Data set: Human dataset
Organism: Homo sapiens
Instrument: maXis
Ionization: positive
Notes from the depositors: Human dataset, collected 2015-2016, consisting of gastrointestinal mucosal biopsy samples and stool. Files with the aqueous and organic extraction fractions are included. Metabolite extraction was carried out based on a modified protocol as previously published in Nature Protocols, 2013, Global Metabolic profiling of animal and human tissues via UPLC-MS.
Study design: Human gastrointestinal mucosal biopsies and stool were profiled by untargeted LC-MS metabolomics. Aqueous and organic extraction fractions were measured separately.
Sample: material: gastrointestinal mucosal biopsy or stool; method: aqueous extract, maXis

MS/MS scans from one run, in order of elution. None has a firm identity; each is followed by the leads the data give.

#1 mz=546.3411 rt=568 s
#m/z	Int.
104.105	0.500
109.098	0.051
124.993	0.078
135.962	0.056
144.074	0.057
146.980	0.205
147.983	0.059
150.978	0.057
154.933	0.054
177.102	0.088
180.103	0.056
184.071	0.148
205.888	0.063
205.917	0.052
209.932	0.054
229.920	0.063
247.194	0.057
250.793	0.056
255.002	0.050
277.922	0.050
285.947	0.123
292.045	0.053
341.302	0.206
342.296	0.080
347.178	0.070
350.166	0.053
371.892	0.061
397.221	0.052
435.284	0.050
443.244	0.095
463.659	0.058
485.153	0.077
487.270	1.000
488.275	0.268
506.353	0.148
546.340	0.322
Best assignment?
Precursor loses C3H9N to 487.270. Small ions: 104.105 C5H14NO+.

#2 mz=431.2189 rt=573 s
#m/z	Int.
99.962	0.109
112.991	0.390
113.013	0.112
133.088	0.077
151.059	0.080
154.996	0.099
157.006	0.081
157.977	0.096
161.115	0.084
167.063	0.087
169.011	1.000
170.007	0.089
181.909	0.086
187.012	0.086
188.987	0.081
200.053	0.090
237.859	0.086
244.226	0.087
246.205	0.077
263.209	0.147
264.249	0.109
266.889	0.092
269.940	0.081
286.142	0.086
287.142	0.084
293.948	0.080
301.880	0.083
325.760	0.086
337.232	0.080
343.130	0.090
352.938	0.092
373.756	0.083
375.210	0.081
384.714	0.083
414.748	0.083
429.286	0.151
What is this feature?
No annotation.

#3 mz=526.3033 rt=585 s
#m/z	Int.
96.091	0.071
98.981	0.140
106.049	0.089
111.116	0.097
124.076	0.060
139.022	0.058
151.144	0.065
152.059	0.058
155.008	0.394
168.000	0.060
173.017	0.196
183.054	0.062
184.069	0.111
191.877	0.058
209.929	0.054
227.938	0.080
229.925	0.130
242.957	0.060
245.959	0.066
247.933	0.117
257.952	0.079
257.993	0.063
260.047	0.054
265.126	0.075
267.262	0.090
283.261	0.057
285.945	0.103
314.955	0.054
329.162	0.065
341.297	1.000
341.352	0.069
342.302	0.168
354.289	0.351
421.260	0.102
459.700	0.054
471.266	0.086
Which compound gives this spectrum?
Small ions: 124.076 C7H10NO+, 111.116 C8H15+, 106.049 C3H8NO3+.

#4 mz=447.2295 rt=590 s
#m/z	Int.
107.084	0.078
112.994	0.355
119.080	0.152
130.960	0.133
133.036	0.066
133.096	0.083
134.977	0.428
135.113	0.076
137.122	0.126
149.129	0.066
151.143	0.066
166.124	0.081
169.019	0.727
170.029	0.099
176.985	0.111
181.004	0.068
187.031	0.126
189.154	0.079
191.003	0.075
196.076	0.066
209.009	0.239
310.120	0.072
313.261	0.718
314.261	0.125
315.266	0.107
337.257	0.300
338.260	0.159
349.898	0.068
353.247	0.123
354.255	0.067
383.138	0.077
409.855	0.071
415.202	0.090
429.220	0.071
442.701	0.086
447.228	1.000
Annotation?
Precursor loses CH4O to 415.202. Small ions: 133.096 C5H13N2O2+, 119.080 C4H11N2O2+.

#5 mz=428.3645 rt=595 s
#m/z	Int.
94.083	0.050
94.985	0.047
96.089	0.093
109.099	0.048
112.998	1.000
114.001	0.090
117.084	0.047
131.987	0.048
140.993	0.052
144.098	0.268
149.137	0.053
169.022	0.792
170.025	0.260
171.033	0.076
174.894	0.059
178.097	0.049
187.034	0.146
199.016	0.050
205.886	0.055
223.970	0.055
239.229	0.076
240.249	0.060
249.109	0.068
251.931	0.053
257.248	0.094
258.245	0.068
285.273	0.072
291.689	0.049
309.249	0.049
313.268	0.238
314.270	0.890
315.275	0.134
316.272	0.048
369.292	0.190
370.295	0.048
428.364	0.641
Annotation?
Precursor loses C3H9N to 369.292. Small ions: 169.022 C6H5N2O4+.

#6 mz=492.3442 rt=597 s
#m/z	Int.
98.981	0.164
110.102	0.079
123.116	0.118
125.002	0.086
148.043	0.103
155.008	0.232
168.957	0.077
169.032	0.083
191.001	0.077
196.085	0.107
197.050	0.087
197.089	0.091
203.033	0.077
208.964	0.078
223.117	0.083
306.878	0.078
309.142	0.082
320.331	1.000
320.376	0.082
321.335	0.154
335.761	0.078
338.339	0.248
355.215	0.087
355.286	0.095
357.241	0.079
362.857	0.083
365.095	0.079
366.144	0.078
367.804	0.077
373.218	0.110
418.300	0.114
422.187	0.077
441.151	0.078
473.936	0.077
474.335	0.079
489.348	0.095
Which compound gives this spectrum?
Best ion formula, uncertain: C25H51NO6P+. Estimated probability 0.84.
Peaks: 474.335 = C25H49NO5P+ | 338.339 = C22H44NO+ | 320.331 = C22H42N+ | 123.116 = C9H15+

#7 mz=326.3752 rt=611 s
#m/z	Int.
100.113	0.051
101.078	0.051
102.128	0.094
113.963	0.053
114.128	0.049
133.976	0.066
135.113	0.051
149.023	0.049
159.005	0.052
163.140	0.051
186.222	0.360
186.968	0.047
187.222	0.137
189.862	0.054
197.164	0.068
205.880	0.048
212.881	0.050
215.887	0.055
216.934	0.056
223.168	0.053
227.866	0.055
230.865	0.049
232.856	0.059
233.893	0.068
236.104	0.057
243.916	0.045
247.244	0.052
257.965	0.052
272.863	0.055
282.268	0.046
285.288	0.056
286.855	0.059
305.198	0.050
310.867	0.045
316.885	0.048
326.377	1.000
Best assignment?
Ion formula C22H48N+; adduct and structure open. This scan alone may not settle the call.

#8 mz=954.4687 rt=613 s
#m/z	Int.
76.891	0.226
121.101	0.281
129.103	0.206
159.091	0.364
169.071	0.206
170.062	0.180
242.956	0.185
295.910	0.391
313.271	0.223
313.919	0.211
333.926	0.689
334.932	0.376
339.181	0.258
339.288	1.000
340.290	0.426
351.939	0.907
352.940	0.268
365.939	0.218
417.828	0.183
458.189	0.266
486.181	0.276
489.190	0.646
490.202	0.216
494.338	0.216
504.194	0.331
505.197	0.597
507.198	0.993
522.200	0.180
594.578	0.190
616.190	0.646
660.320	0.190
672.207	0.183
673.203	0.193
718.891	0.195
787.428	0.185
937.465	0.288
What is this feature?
Small ions: 129.103 C6H13N2O+, 121.101 C9H13+.

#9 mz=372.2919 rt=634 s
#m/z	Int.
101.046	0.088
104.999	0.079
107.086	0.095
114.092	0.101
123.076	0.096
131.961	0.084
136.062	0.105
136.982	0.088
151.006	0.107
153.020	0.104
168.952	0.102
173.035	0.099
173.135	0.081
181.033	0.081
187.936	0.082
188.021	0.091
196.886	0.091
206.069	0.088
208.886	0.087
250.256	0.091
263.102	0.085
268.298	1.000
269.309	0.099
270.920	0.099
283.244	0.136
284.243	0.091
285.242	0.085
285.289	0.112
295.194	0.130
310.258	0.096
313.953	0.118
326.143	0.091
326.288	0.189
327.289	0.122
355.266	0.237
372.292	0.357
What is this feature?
Best ion formula, uncertain: C21H42NO2S+. Estimated probability 0.50.
Structure candidates for C21H41NO2S [M+H]+, most likely first: 2-(octadec-9-enylamino)-3-sulfanylpropanoic acid, CCCCCCCCC=CCCCCCCCCNC(CS)C(=O)O, p=0.20 | not listed, p=0.80
Peaks: 372.292 = C21H42NO2S+ (precursor) | 355.266 = C21H39O2S+ | 326.288 = C20H40NS+ | 283.244 = C18H35S+ | 268.298 = C18H38N+ | 173.135 = C10H21S+ | 107.086 = C8H11+

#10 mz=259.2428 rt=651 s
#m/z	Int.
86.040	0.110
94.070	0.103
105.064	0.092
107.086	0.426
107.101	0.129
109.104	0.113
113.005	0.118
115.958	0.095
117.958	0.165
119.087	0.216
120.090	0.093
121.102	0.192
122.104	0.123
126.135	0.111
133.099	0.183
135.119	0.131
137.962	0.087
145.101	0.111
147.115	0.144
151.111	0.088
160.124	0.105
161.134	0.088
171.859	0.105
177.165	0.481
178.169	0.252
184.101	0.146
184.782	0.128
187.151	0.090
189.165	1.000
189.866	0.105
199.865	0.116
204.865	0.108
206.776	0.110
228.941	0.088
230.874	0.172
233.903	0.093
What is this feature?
Small ions: 145.101 C11H13+, 121.102 C9H13+, 107.086 C8H11+.

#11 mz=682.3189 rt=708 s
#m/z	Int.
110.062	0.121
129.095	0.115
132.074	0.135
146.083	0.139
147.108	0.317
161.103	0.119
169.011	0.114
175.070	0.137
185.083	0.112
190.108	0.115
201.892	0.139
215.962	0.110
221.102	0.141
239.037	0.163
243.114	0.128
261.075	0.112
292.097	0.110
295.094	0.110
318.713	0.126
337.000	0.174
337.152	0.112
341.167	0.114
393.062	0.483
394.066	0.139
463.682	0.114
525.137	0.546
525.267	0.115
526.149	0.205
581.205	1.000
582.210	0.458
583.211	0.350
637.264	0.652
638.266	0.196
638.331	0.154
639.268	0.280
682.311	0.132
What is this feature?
Precursor loses CO2 to 638.331, C2H7N to 637.264.

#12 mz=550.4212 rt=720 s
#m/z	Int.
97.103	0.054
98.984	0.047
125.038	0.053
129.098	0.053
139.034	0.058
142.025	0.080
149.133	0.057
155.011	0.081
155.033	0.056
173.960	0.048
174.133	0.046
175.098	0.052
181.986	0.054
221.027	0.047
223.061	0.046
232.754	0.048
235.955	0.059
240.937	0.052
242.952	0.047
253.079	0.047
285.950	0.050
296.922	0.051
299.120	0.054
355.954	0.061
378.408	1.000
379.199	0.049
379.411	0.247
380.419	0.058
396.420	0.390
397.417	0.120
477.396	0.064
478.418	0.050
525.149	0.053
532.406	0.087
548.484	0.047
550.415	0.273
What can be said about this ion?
Probably LPE O-24:1, C29H60NO6P, as [M+H]+. Estimated probability 0.76.
Peaks: 550.415 = C29H61NO6P+ (precursor) | 396.420 = C26H54NO+ | 378.408 = C26H52N+ | 155.011 = C3H8O5P+ | 149.133 = C11H17+ | 142.025 = C2H9NO4P+ | 98.984 = H4O4P+

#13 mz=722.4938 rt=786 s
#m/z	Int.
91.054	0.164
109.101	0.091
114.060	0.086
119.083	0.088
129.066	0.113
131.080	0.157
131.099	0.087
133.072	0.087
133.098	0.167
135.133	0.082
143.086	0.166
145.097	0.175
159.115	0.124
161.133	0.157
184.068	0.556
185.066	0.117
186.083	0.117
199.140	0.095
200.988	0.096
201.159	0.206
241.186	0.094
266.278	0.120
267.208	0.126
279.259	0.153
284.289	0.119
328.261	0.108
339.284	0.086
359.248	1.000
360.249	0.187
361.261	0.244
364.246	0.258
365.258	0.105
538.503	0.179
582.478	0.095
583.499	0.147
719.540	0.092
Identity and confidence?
Small ions: 161.133 C12H17+, 109.101 C8H13+, 91.054 C7H7+.

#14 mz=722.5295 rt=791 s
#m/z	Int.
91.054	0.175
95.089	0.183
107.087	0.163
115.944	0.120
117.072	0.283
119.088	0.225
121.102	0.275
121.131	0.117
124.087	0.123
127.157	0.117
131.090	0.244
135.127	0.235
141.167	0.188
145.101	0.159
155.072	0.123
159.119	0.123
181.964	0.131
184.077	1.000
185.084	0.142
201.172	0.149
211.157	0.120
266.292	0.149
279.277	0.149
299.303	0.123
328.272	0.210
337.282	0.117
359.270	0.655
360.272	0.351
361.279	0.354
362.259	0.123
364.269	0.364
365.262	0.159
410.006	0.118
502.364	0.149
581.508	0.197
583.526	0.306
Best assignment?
Precursor loses C2H8NO4P to 581.508. Small ions: 145.101 C11H13+, 121.102 C9H13+, 91.054 C7H7+.

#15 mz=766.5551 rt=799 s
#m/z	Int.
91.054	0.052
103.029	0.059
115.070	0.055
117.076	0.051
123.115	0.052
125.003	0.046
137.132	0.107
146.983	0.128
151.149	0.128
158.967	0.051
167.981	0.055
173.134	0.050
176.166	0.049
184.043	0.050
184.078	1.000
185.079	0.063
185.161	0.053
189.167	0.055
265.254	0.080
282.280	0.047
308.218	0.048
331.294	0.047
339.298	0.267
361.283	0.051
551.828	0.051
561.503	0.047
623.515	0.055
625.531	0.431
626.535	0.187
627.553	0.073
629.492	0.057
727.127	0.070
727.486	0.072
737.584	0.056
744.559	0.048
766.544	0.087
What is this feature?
Best ion formula, uncertain: C40H81NO10P+. Much of the strong signal is not assigned to this ion.
